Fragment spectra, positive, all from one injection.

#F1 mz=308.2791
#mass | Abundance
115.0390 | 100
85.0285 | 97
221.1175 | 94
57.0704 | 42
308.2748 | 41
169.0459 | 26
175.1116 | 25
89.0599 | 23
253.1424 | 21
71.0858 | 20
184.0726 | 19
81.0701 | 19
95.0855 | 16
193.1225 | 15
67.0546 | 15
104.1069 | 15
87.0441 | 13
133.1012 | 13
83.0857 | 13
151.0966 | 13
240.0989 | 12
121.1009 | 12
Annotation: Ion formula C16H38NO4+; adduct and structure open. This scan alone may not settle the call. RT = 6.4 min

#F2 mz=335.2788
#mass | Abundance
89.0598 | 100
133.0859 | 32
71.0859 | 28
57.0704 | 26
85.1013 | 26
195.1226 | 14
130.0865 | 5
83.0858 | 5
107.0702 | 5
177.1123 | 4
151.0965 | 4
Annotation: Main product ions: 85.1013 C6H13+, 71.0859 C5H11+, 57.0704 C4H9+. [M+H]+ of C18H38O5; a weak lead is 2-[2-[2-(2-decoxyethoxy)ethoxy]ethoxy]ethanol, CCCCCCCCCCOCCOCCOCCOCCO or something close to it. Class: Organooxygen compounds. Confidence 0.69. RT = 6.4 min.
Structure candidates for C18H38O5 [M+H]+, most likely first: 2-[2-[2-(2-decoxyethoxy)ethoxy]ethoxy]ethanol, CCCCCCCCCCOCCOCCOCCOCCO, p=0.69; other, p=0.31

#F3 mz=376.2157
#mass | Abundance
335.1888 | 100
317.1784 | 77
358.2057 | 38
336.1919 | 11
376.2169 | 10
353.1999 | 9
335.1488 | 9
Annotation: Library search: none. Formula candidates: C18H34NO5S+ (63% of fragment height). Mass differences fit H2O to 358.2057. RT = 6.4 min

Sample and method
Source: Mus musculus
Acquired on: Q Exactive
Extract: methanol-water (4:1)
Health: healthy
Treatment: control (no sleep deprivation)
Material: serum
Strain: C57BL/6N
Method: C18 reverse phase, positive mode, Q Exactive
Project: ONR Primary - plasma
Keywords: sleep, GNPS, plasma, metabolomics
